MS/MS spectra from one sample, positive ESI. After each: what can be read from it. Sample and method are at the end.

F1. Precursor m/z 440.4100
strong (>30%): 440.410 [precursor] 340.321 [C21H42NO2+] 283.263 [C18H35O2+]
medium (5-30%): 119.086 [C9H11+] 62.060 [C2H8NO+] 341.325 102.091 [C5H12NO+] 284.266 300.289 [C18H38NO2+] 123.117 [C9H15+] 85.065 [C5H9O+] 57.070 [C4H9+] 89.060 84.081 [C5H10N+]
weak (<5%): 90.977 133.086 81.070 102.068
Result: C27H54NO3+; most likely C27H53NO3 as [M+H]+. No structure assigned. Confidence 0.86. tR 5.5 min.

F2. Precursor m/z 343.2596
strong (>30%): 196.097 214.107 [C10H16NO4+] 163.075 [C10H11O2+]
medium (5-30%): 168.102 [C9H14NO2+] 122.096 [C8H12N+] 105.034 [C7H5O+] 252.159 85.029 [C4H5O2+] 141.091 [C8H13O2+] 197.100 95.086 [C7H11+] 136.076 [C8H10NO+] 150.091 [C9H12NO+] 80.948 145.049 [C6H9O4+] 91.039 [C3H7O3+] 90.977 91.892
Result: C18H35N2O4+; most likely C18H31NO4 as [M+NH4]+. No structure assigned. Confidence 0.95. tR 5.5 min.

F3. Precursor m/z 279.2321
strong (>30%): 149.023 71.086 [C5H11+]
medium (5-30%): 99.080 [C6H11O+] 147.117 [C11H15+] 279.232 [precursor] 81.070 [C6H9+] 57.070 [C4H9+] 95.086 [C7H11+] 165.128 [C11H17O+] 80.948 67.055 [C5H7+] 150.027 90.977 109.101 [C8H13+] 261.221 [C18H29O+] 216.951 243.211 [C18H27+] 257.143
Result: Ion formula C18H31O2+; adduct and structure open. May be an in-source fragment. Confidence 1.00. tR 5.6 min.

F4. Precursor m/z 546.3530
strong (>30%): 104.107 [C5H14NO+]
medium (5-30%): 86.097 [C5H12N+] 146.982 [C2H5NaO4P+] 487.280 [C23H45NaO7P+] 90.977 341.305 [C21H41O3+]
weak (<5%): 57.070 [C4H9+] 488.284 85.101 105.110 546.352 [precursor] 71.086 120.966 91.891 245.149 195.003 109.101 461.263
Result: C26H54NNaO7P+; most likely C26H54NO7P as [M+Na]+. No structure assigned. Likely class: Glycerophospholipids. Confidence 0.96. tR 5.6 min.

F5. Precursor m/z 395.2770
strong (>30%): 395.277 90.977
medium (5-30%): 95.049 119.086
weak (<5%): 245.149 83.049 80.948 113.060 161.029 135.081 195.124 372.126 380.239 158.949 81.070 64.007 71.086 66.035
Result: Ion formula C21H40NaO5+; adduct and structure open. Another ion of the same compound would help confirm this. tR 5.6 min.

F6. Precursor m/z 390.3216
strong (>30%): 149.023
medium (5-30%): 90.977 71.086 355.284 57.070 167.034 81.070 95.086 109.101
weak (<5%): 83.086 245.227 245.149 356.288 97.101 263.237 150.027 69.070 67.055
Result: C21H44NO5+; most likely C21H40O5 as [M+NH4]+. No structure assigned. tR 5.6 min.

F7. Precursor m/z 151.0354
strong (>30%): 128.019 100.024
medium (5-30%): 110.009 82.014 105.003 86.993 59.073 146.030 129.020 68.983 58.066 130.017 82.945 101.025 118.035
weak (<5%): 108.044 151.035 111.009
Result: Probably not a sample metabolite as such: magnesium adduct ion, MgC5H7N2O2+. A better scan would help confirm this. Confidence 0.77. tR 5.6 min.

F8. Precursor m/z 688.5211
strong (>30%): 89.060 [C4H9O2+] 133.086 [C6H13O3+]
medium (5-30%): 87.044 [C4H7O2+] 177.112 [C8H17O4+]
weak (<5%): 91.892 304.113 209.048 90.063 532.528 125.907 454.283 70.918 70.059 95.131
Result: C34H74NO12+; most likely C34H70O12 as [M+NH4]+. No structure assigned. Confidence 0.86. tR 5.6 min.
Structure candidates for C34H70O12 [M+NH4]+, most likely first: CCCCCCCCCCCCOCCOCCOCCOCCOCCOCCOCCOCCOCCOCCOCCO 36% | CCCCCCCCCCC(C)OCCOCCOCCOCCOCCOCCOCCOCCOCCOCCOCCO (in silico) 4% | not listed 60%

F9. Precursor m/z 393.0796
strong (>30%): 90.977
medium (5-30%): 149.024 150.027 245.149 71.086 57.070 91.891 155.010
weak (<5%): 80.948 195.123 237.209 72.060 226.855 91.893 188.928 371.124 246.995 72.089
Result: Small ions: 71.086 C5H11+, 57.070 C4H9+. No confident formula. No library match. tR 5.6 min.

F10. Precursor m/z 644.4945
strong (>30%): 89.060 [C4H9O2+] 133.086 [C6H13O3+]
medium (5-30%): 177.112 [C8H17O4+] 87.044 [C4H7O2+]
weak (<5%): 134.089 459.281 131.070 193.892 221.139 73.065 175.097 616.438 273.182 629.705 283.175 90.063 108.968 117.091
Result: C32H70NO11+; most likely C32H66O11 as [M+NH4]+. No structure assigned. Likely class: Organooxygen compounds. Confidence 0.89. tR 5.6 min.
Structure candidates for C32H66O11 [M+NH4]+, most likely first: CCCCCCCCCCCCOCCOCCOCCOCCOCCOCCOCCOCCOCCOCCO 37% | CC(C)CC(C)CC(CC(C)C)OCCOCCOCCOCCOCCOCCOCCOCCOCCOCCO 6% | CCCCCCCCCCC(C)OCCOCCOCCOCCOCCOCCOCCOCCOCCOCCO (in silico) 4% | not listed 53%

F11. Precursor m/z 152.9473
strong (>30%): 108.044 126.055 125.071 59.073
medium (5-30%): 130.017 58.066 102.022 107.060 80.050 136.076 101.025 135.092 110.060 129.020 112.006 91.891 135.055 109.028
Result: No confident formula. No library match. tR 5.6 min.

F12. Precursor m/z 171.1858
strong (>30%): 100.112 [C6H14N+]
medium (5-30%): 149.941 131.930 72.081 [C4H10N+] 126.055 171.186 [precursor] 90.903 101.116 128.143 [C8H18N+]
weak (<5%): 109.101 72.045 86.096 [C5H12N+] 89.071 153.066 98.060 127.039 111.044 55.055
Result: C10H23N2+; most likely C10H22N2 as [M+H]+. No structure assigned. Confidence 0.87. tR 5.6 min.

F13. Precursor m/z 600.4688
strong (>30%): 89.060 [C4H9O2+] 133.086 [C6H13O3+]
medium (5-30%): 177.112 [C8H17O4+] 87.044 [C4H7O2+] 415.254 [C18H39O10+]
weak (<5%): 90.063 134.089 91.891 57.070 341.305 73.065 221.139 416.259 131.071 155.011 283.175 327.201 371.227
Result: Likely Polidocanol, CCCCCCCCCCCCOCCOCCOCCOCCOCCOCCOCCOCCOCCO or a close isomer (C30H62O10, [M+NH4]+). Confidence 0.85. tR 5.6 min.
Structure candidates for C30H62O10 [M+NH4]+, most likely first: Polidocanol, CCCCCCCCCCCCOCCOCCOCCOCCOCCOCCOCCOCCOCCO 85% | not listed 15%

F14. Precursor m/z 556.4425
strong (>30%): 89.060 [C4H9O2+] 133.086 [C6H13O3+]
medium (5-30%): 177.112 [C8H17O4+] 371.228 [C16H35O9+]
weak (<5%): 87.044 134.089 90.063 283.176 372.231 221.139 73.065 131.070 327.201 57.070 107.070
Result: Likely Octaethylene glycol monododecyl ether, CCCCCCCCCCCCOCCOCCOCCOCCOCCOCCOCCOCCO or a close isomer (C28H58O9, [M+NH4]+). Confidence 0.74. tR 5.7 min.
Structure candidates for C28H58O9 [M+NH4]+, most likely first: Octaethylene glycol monododecyl ether, CCCCCCCCCCCCOCCOCCOCCOCCOCCOCCOCCOCCO 74% | not listed 26%

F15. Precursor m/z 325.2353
strong (>30%): 325.235 [precursor]
medium (5-30%): 80.948 95.086 [C7H11+] 186.222 85.029 [C4H5O2+] 123.080 [C8H11O+] 91.039 [C3H7O3+] 135.117 [C10H15+] 310.259 69.070 [C5H9+] 81.070 [C6H9+] 98.984 149.837 60.045
Result: Ion formula C17H34NaO4+; adduct and structure open. Another ion of the same compound would help confirm this. Confidence 0.98. tR 5.7 min.

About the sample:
Organism or sample type: Homo sapiens
Instrument: Q Exactive
Study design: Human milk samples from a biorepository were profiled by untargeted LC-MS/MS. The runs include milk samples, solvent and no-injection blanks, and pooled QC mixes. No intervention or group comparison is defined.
Material: human milk
